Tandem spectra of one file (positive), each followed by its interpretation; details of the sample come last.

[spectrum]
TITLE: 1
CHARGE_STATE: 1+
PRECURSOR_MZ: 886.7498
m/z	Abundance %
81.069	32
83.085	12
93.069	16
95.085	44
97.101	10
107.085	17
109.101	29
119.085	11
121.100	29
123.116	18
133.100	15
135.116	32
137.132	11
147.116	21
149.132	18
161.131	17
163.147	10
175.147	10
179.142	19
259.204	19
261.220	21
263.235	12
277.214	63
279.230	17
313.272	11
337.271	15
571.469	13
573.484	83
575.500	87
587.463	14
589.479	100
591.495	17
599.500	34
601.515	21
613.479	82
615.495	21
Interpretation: Ion formula probably C55H100NO7+. RT 13.6 min. CE 27.
Annotated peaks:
  m/z 615.495 C39H67O5+
  m/z 613.479 C39H65O5+
  m/z 601.515 C39H69O4+
  m/z 599.500 C39H67O4+
  m/z 591.495 C37H67O5+
  m/z 589.479 C37H65O5+
  m/z 587.463 C37H63O5+
  m/z 575.500 C37H67O4+
  m/z 573.484 C37H65O4+
  m/z 571.469 C37H63O4+
  m/z 337.271 C21H37O3+
  m/z 313.272 C19H37O3+
  m/z 279.230 C18H31O2+
  m/z 277.214 C18H29O2+
  m/z 263.235 C18H31O+
  m/z 261.220 C18H29O+
  m/z 259.204 C18H27O+
  m/z 179.142 C12H19O+
  m/z 175.147 C13H19+
  m/z 163.147 C12H19+
  m/z 161.131 C12H17+
  m/z 149.132 C11H17+
  m/z 147.116 C11H15+
  m/z 137.132 C10H17+
  m/z 135.116 C10H15+
  m/z 133.100 C10H13+
  m/z 123.116 C9H15+
  m/z 121.100 C9H13+
  m/z 119.085 C9H11+
  m/z 109.101 C8H13+
  m/z 107.085 C8H11+
  m/z 97.101 C7H13+
  m/z 95.085 C7H11+
  m/z 93.069 C7H9+
  m/z 83.085 C6H11+
  m/z 81.069 C6H9+

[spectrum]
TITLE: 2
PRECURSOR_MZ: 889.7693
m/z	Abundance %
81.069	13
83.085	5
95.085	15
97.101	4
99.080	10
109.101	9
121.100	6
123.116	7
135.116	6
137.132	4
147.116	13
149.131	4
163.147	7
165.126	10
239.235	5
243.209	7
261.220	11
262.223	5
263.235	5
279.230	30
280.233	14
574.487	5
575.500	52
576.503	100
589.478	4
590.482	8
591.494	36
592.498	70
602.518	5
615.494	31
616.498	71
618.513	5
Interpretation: Composition C55H102NO7+; not identified further. What was isolated is the M+1 isotope of that ion. RT 13.6 min. CE 27.

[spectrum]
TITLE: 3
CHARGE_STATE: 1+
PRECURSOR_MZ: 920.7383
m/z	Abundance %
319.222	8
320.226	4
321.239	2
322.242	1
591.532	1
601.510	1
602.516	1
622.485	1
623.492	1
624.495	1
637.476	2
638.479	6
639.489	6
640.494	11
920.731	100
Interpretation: Ion formula probably C57H100NaO7+. What was isolated is the M+1 isotope of that ion. RT 13.6 min. CE 27.

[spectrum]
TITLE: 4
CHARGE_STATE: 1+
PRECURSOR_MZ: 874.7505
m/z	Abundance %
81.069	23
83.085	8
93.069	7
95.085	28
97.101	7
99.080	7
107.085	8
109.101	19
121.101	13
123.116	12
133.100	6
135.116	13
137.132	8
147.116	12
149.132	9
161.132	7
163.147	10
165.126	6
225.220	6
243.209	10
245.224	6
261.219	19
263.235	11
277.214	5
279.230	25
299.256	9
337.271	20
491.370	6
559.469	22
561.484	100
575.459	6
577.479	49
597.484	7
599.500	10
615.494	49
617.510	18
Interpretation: Ion formula probably C54H100NO7+. Class: Glycerolipids. (p = 0.80). RT 13.6 min. CE 27.
Annotated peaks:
  m/z 617.510 C39H69O5+
  m/z 615.494 C39H67O5+
  m/z 599.500 C39H67O4+
  m/z 577.479 C36H65O5+
  m/z 561.484 C36H65O4+
  m/z 559.469 C36H63O4+
  m/z 491.370 C30H51O5+
  m/z 337.271 C21H37O3+
  m/z 299.256 C18H35O3+
  m/z 279.230 C18H31O2+
  m/z 277.214 C18H29O2+
  m/z 263.235 C18H31O+
  m/z 261.219 C18H29O+
  m/z 245.224 C18H29+
  m/z 243.209 C18H27+
  m/z 225.220 C15H29O+
  m/z 165.126 C11H17O+
  m/z 163.147 C12H19+
  m/z 161.132 C12H17+
  m/z 149.132 C11H17+
  m/z 147.116 C11H15+
  m/z 137.132 C10H17+
  m/z 135.116 C10H15+
  m/z 133.100 C10H13+
  m/z 123.116 C9H15+
  m/z 121.101 C9H13+
  m/z 109.101 C8H13+
  m/z 107.085 C8H11+
  m/z 99.080 C6H11O+
  m/z 97.101 C7H13+
  m/z 95.085 C7H11+
  m/z 93.069 C7H9+
  m/z 83.085 C6H11+
  m/z 81.069 C6H9+

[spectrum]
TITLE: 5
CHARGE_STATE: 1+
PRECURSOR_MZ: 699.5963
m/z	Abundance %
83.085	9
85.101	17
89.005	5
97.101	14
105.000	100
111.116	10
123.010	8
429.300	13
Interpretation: Ion formula probably C42H83O5S+. (p = 0.58). RT 13.6 min. CE 27.
Annotated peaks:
  m/z 429.300 C24H45O4S+
  m/z 123.010 C3H7O3S+
  m/z 111.116 C8H15+
  m/z 105.000 C3H5O2S+
  m/z 97.101 C7H13+
  m/z 89.005 C3H5OS+
  m/z 85.101 C6H13+
  m/z 83.085 C6H11+
Possible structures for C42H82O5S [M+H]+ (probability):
  0.23 octadecyl 3-(3-octadecoxy-3-oxopropyl)sulfinylpropanoate, CCCCCCCCCCCCCCCCCCOC(=O)CCS(=O)CCC(=O)OCCCCCCCCCCCCCCCCCC
  0.03 CC(C)CCCCCCCCCCCCCCCOC(=O)CC[S+]([O-])CCC(=O)OCCCCCCCCCCCCCCCC(C)C (in silico)
  0.74 something else

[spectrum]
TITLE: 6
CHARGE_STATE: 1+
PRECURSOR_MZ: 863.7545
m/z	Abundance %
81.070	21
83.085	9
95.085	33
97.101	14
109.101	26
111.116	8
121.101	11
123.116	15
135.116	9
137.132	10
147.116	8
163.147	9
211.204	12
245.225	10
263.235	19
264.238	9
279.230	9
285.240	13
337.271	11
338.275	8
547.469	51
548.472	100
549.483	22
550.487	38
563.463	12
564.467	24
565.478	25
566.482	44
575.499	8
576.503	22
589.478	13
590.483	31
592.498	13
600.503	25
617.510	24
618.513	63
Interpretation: Ion formula probably C53H100NO7+. Class: Glycerolipids. What was isolated is the M+1 isotope of that ion. (p = 0.90). RT 13.6 min. CE 27.

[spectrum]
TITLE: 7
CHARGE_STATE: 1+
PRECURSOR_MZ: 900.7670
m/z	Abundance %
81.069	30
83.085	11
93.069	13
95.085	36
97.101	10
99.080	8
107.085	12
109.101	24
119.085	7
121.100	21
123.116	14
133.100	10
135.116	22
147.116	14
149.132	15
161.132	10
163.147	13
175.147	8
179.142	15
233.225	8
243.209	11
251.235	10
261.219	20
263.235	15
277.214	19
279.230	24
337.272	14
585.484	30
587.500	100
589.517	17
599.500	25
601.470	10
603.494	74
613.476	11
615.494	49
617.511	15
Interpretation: Ion formula probably C56H102NO7+. RT 13.6 min. CE 27.
Annotated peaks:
  m/z 617.511 C39H69O5+
  m/z 615.494 C39H67O5+
  m/z 613.476 C39H65O5+
  m/z 603.494 C38H67O5+
  m/z 601.470 C37H63NO5+•
  m/z 599.500 C39H67O4+
  m/z 589.517 C38H69O4+
  m/z 587.500 C38H67O4+
  m/z 585.484 C38H65O4+
  m/z 337.272 C21H37O3+
  m/z 279.230 C18H31O2+
  m/z 277.214 C18H29O2+
  m/z 263.235 C18H31O+
  m/z 261.219 C18H29O+
  m/z 251.235 C17H31O+
  m/z 243.209 C18H27+
  m/z 233.225 C17H29+
  m/z 179.142 C12H19O+
  m/z 175.147 C13H19+
  m/z 163.147 C12H19+
  m/z 161.132 C12H17+
  m/z 149.132 C11H17+
  m/z 147.116 C11H15+
  m/z 135.116 C10H15+
  m/z 133.100 C10H13+
  m/z 123.116 C9H15+
  m/z 121.100 C9H13+
  m/z 119.085 C9H11+
  m/z 109.101 C8H13+
  m/z 107.085 C8H11+
  m/z 99.080 C6H11O+
  m/z 97.101 C7H13+
  m/z 95.085 C7H11+
  m/z 93.069 C7H9+
  m/z 83.085 C6H11+
  m/z 81.069 C6H9+

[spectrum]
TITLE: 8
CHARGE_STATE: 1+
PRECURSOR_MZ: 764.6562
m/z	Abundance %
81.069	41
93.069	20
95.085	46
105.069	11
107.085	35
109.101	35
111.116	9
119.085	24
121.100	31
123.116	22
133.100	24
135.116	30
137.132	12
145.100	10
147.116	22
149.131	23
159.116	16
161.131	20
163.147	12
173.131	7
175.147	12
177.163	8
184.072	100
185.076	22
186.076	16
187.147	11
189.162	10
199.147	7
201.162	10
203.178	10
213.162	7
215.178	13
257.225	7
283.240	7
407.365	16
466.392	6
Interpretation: Fragments with one fitting formula: 173.131 C13H17+, 163.147 C12H19+, 161.131 C12H17+, 159.116 C12H15+, 149.131 C11H17+, 147.116 C11H15+, 145.100 C11H13+, 137.132 C10H17+, 135.116 C10H15+, 133.100 C10H13+, 123.116 C9H15+, 121.100 C9H13+, 119.085 C9H11+, 111.116 C8H15+, 109.101 C8H13+, 107.085 C8H11+, 105.069 C8H9+, 95.085 C7H11+, 93.069 C7H9+, 81.069 C6H9+. RT 13.6 min. CE 27.

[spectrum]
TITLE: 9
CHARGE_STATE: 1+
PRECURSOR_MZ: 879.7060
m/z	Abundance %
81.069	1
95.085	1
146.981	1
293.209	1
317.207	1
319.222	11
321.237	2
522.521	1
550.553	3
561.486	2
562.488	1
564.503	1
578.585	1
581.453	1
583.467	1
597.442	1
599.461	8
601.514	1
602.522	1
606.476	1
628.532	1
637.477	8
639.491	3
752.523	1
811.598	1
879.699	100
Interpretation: Ion formula probably C54H96NaO7+. RT 13.6 min. CE 27.
Annotated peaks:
  m/z 879.699 C54H96NaO7+ precursor
  m/z 637.477 C39H66NaO5+
  m/z 597.442 C36H62NaO5+
  m/z 321.237 C18H34NaO3+
  m/z 319.222 C18H32NaO3+
  m/z 317.207 C18H30NaO3+
  m/z 95.085 C7H11+
  m/z 81.069 C6H9+

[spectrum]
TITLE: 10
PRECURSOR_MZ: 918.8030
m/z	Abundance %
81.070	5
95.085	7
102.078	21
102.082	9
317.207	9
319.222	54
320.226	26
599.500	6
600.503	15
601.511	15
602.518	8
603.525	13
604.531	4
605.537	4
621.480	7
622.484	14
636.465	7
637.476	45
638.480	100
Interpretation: Composition C57H106NO7+; not identified further. What was isolated is the M+2 isotope of that ion. The spectrum may be mixed. RT 13.6 min. CE 27.

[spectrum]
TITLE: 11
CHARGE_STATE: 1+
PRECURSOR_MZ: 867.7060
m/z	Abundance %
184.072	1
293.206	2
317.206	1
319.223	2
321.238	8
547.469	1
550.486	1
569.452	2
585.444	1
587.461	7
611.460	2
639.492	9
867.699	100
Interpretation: Ion formula probably C53H96NaO7+. RT 13.7 min. CE 27.
Annotated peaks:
  m/z 867.699 C53H96NaO7+ precursor
  m/z 639.492 C39H68NaO5+
  m/z 611.460 C37H64NaO5+
  m/z 321.238 C18H34NaO3+
  m/z 317.206 C18H30NaO3+
  m/z 293.206 C16H30NaO3+

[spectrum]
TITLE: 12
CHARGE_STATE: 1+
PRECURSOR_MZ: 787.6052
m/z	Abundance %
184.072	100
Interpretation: Composition C44H85NO8P+; not identified further. Class: Glycerophospholipids. What was isolated is the M+1 isotope of that ion. (p = 0.95) The spectrum may be mixed. RT 13.7 min. CE 27.

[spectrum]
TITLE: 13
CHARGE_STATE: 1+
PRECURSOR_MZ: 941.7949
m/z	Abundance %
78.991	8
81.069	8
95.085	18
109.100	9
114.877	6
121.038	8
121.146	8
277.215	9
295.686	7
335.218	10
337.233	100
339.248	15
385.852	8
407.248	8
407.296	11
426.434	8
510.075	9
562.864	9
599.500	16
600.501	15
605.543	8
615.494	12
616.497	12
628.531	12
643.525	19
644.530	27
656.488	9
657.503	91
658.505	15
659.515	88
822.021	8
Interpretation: Ion formula probably C58H105N2O7+. Another ion of the same compound would help confirm this. (p = 0.52). RT 13.7 min. CE 27.
Annotated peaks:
  m/z 657.503 C41H69O6+
  m/z 656.488 C40H66NO6+
  m/z 628.531 C40H70NO4+
  m/z 407.296 C21H43O7+
  m/z 407.248 C29H31N2+
  m/z 339.248 C15H35N2O6+
  m/z 337.233 C15H33N2O6+
  m/z 277.215 C18H29O2+
  m/z 121.038 C6H5N2O+
  m/z 109.100 C8H13+
  m/z 95.085 C7H11+
  m/z 81.069 C6H9+

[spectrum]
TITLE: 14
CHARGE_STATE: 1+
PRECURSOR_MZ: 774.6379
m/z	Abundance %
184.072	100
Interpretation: [M+H]+ of PC O-36:1, C44H88NO7P. This scan alone may not settle the call. (p = 0.93). RT 13.7 min. CE 27.
Annotated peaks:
  m/z 184.072 C5H15NO4P+

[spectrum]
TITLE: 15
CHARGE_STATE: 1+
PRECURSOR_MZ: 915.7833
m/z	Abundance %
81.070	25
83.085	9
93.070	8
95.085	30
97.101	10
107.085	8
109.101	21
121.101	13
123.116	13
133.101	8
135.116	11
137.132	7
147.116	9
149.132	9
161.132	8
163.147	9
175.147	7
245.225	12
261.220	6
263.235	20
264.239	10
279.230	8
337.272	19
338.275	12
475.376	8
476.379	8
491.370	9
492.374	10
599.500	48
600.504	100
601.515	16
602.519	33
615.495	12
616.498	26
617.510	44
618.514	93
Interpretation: Ion formula probably C57H104NO7+. RT 13.7 min. CE 27.

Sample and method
Sample origin: Helicoverpa armigera
MS platform: Thermo Fusion Tribrid Orbitrap
Material: whole larvae
Method: positive mode
Time: mid response (12-24 h)
Medium: artificial diet
Treatment: artificial diet (control)
Sample metadata: sample source: Mid
Project: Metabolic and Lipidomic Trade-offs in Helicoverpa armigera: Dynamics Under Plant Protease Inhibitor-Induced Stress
